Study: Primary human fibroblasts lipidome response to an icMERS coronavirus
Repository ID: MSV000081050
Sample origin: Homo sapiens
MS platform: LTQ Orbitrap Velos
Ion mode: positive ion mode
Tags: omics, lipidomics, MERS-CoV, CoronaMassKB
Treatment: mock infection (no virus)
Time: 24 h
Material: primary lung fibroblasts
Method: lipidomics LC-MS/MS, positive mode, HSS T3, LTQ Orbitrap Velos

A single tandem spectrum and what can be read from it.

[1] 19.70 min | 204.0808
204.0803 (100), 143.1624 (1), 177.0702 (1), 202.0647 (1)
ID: Ion formula probably C15H10N+.
